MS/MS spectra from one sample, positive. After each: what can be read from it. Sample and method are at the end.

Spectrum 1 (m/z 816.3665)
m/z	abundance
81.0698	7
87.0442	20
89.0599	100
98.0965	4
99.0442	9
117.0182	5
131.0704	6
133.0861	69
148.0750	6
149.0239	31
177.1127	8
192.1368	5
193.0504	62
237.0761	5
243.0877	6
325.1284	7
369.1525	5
Small ions: 133.0861 C6H13O3+, 131.0704 C6H11O3+, 99.0442 C5H7O2+, 89.0599 C4H9O2+, 87.0442 C4H7O2+, 81.0698 C6H9+. Possible markers: 133.0861 (polyethylene glycol unit), 89.0599 (polyethylene glycol unit). No formula scored well. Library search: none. Eluted at 7.8 min.

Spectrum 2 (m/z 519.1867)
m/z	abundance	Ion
89.0599	16	C4H9O2+
93.0701	2
107.0857	2
109.1013	2
119.0859	2
131.0855	2
133.1013	2
149.0237	100	C8H5O3+
149.0961	2
161.0602	5	C10H9O2+
189.0550	7	C11H9O3+
193.0498	5	C10H9O4+
207.0656	50	C11H11O4+
265.1072	37	C14H17O5+
295.1176	27	C15H19O6+
447.2938	5
447.3492	2
519.1859	4	C26H31O11+ (precursor)
Ion C26H31O11+, likely [M+H]+ of C26H30O11; structure open. Eluted at 7.9 min.

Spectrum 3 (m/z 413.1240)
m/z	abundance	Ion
81.0701	3
93.0700	3
95.0857	4
99.0442	48	C5H7O2+
100.0475	12
105.0701	4
107.0858	3
109.1011	3
119.0857	3
121.1012	3
123.0808	3
133.1011	4
149.0236	100	C8H5O3+
159.1170	3
161.0602	5	C10H9O2+
189.0551	3
207.0656	58	C11H11O4+
265.1060	5
Ion formula probably C22H21O8+. Eluted at 7.9 min.

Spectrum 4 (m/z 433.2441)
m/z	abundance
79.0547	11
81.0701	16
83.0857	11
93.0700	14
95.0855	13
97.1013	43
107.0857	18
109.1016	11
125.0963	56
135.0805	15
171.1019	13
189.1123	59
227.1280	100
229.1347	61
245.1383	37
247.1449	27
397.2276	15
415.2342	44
Likely magnesium adduct ion: MgC18H39N3O5S+. Eluted at 8.0 min.

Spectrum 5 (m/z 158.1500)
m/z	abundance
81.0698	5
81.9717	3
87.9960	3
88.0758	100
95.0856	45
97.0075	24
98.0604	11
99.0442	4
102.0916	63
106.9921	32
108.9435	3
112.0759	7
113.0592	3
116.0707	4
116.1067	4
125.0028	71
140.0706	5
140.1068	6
No formula scored well. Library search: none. Eluted at 8.0 min.

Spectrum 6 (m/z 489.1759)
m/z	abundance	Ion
81.0701	1
95.0855	2
107.0857	1
109.0649	1
119.0857	1
121.1016	2
133.1014	2
135.0805	1
145.1014	2
149.0235	100	C8H5O3+
157.1012	2
161.0599	4	C10H9O2+
189.0551	5	C11H9O3+
207.0655	58	C11H11O4+
253.1951	3
265.1071	69	C14H17O5+
271.2058	5
447.3488	2
Ion C25H29O10+, likely [M+H]+ of C25H28O10; structure open. Eluted at 8.3 min.
Candidates for C25H28O10 [M+H]+, with the chance of each: CC(O)COC(=O)c1ccc(C(=O)OCC(C)OC(=O)c2ccc(C(=O)OCC(C)O)cc2)cc1 (0.12); none of these (0.88)

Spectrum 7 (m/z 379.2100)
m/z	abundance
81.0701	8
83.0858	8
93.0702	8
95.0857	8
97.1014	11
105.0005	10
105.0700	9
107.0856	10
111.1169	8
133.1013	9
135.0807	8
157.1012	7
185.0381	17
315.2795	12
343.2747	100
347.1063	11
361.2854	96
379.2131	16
Small ions: 157.1012 C12H13+, 135.0807 C9H11O+, 133.1013 C10H13+, 111.1169 C8H15+, 107.0856 C8H11+, 105.0700 C8H9+, 97.1014 C7H13+, 95.0857 C7H11+, 93.0702 C7H9+, 83.0858 C6H11+, 81.0701 C6H9+. No formula scored well. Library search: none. Eluted at 8.3 min.

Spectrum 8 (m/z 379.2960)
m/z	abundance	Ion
81.0701	9	C6H9+
93.0700	13	C7H9+
95.0858	12	C7H11+
107.0856	16	C8H11+
109.1012	9	C8H13+
119.0857	12	C9H11+
135.0804	14	C9H11O+
145.1011	10	C11H13+
171.1169	10	C13H15+
173.0956	8	C12H13O+
185.0380	29
199.1114	9	C14H15O+
227.1070	9
343.2747	74	C22H35N2O+
347.1079	23
361.2003	10
361.2852	65	C22H37N2O2+
379.2946	100	C22H39N2O3+ (precursor)
Ion formula probably C22H39N2O3+. Eluted at 8.3 min.
Candidates for C22H38N2O3 [M+H]+, with the chance of each: CC12CCC(O)CC1CCC1C2CCC2(C)C(C=NOCCN)CCC12O (0.16); CC(CC=NOCCN)C1(C)CCC2C(CCC3CC(O)CCC32C)C1=O (0.05); none of these (0.79)

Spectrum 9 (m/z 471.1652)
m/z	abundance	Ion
81.0700	3
93.0697	3
95.0855	2
97.0649	2
99.0439	2
105.0697	2
107.0854	3
109.0649	2
109.1011	2
119.0857	3
133.1013	3
135.0806	2
149.0235	100	C8H5O3+
161.0602	5	C10H9O2+
189.0549	4	C11H9O3+
207.0654	64	C11H11O4+
265.1069	53	C14H17O5+
447.3459	3
Ion formula probably C25H27O9+. This ion alone may not settle the call. Eluted at 8.4 min.

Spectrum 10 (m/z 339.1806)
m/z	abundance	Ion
81.0700	31	C6H9+
83.0493	76	C5H7O+
83.0857	23	C6H11+
93.0701	31	C7H9+
95.0855	39	C7H11+
107.0856	25	C8H11+
109.0650	29	C7H9O+
109.1013	100	C8H13+
111.0805	29	C7H11O+
119.0857	29	C9H11+
121.1011	25	C9H13+
145.1012	24	C11H13+
173.1173	27	C9H17O3+
191.1067	46	C12H15O2+
247.1330	23	C15H19O3+
261.1481	25	C16H21O3+
303.1954	57
339.1795	39	C18H27O6+ (precursor)
Ion formula probably C18H27O6+. Eluted at 8.7 min.

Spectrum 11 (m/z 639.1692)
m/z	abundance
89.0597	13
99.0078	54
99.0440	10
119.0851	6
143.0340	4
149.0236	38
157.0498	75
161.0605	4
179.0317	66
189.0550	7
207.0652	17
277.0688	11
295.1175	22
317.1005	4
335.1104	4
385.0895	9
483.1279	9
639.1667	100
Small ions: 157.0498 C7H9O4+, 99.0440 C5H7O2+, 99.0078 C4H3O3+, 89.0597 C4H9O2+. Possible markers: 89.0597 (polyethylene glycol unit). Formula candidates: C30H32NaO14+ 0.47. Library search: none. Eluted at 8.7 min.

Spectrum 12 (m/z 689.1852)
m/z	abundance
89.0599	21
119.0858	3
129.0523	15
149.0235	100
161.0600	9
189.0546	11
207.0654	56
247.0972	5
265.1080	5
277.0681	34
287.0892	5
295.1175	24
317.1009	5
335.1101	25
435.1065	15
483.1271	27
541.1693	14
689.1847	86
Small ions: 89.0599 C4H9O2+. Possible markers: 89.0599 (polyethylene glycol unit). Formula candidates: C34H34NaO14+ 0.30. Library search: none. Eluted at 9.3 min.

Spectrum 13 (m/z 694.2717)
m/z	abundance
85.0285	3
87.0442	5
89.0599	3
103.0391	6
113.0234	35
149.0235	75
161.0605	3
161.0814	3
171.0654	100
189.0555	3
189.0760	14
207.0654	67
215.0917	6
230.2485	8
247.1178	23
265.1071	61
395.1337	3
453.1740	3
Formula candidates: C33H44NO15+ 0.77. Top candidate: [M+NH4]+ of C33H40O15. Assuming C33H44NO15+: assigned ions: 265.1071 C14H17O5+, 247.1178 C11H19O6+, 230.2485 C14H32NO+, 215.0917 C10H15O5+, 207.0654 C11H11O4+, 189.0760 C8H13O5+, 171.0654 C8H11O4+, 149.0235 C8H5O3+, 113.0234 C5H5O3+, 103.0391 C4H7O3+, 87.0442 C4H7O2+. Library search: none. Eluted at 9.3 min.

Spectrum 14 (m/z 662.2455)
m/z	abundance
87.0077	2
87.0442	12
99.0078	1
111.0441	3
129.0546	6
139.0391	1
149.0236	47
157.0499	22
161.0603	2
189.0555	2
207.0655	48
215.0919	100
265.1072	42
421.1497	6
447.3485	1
Formula candidates: C32H40NO14+ 0.80. Top candidate: [M+NH4]+ of C32H36O14. Assuming C32H40NO14+: fragment formulas: 421.1497 C21H25O9+, 265.1072 C14H17O5+, 215.0919 C10H15O5+, 207.0655 C11H11O4+, 157.0499 C7H9O4+, 149.0236 C8H5O3+, 129.0546 C6H9O3+, 87.0442 C4H7O2+. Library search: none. Eluted at 9.6 min.

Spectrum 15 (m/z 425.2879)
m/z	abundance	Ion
81.0702	6	C6H9+
95.0856	4	C7H11+
107.0858	6	C8H11+
109.1016	7	C8H13+
119.0858	6	C9H11+
121.0646	4	C8H9O+
121.1018	5	C9H13+
123.1172	4	C9H15+
137.0591	3	C8H9O2+
145.1010	6	C11H13+
147.1173	5	C11H15+
151.1117	4	C10H15O+
161.1313	4
237.9387	4
277.8284	4
325.2156	5
407.2947	12
425.2894	100	C22H42NaO6+ (precursor)
The ion is C22H42NaO6+. A better scan would help confirm this. Eluted at 11.1 min.

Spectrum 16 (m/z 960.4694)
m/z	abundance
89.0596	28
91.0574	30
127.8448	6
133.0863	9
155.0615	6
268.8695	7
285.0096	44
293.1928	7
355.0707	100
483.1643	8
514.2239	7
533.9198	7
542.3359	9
Small ions: 133.0863 C6H13O3+, 89.0596 C4H9O2+. Possible markers: 89.0596 (polyethylene glycol unit). No formula scored well. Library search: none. Eluted at 11.2 min.

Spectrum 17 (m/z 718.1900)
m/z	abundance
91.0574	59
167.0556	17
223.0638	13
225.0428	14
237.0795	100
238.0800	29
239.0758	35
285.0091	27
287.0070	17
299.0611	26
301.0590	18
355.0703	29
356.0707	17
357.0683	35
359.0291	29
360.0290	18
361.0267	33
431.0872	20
No formula scored well. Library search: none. Eluted at 12.5 min.

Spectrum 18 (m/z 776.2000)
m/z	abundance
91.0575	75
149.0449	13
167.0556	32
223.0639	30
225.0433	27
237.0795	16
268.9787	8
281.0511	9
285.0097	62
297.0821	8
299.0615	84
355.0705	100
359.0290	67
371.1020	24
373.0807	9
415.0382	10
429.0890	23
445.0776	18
Likely siloxane background ion. Eluted at 12.7 min.

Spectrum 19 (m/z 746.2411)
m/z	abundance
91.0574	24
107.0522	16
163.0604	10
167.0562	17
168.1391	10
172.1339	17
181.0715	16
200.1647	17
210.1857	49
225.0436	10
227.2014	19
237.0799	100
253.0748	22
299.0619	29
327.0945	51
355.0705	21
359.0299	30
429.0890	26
Small ions: 172.1339 C9H18NO2+, 167.0562 C6H7N4O2+, 163.0604 C6H11O5+. No formula scored well. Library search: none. Eluted at 12.8 min.

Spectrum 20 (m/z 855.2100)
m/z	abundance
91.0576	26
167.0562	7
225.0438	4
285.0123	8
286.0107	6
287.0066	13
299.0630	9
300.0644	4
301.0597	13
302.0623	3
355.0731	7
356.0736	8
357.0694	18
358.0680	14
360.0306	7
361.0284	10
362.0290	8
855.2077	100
Small ions: 167.0562 C6H7N4O2+. No formula scored well. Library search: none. Eluted at 12.8 min.

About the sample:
Source given for the study: environmental samples
MS platform: Q Exactive
Preparation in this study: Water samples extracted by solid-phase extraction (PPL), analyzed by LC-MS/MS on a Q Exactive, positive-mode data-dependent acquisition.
Setting: coral reef, Moorea
Extract: solid-phase extraction (PPL)
Material: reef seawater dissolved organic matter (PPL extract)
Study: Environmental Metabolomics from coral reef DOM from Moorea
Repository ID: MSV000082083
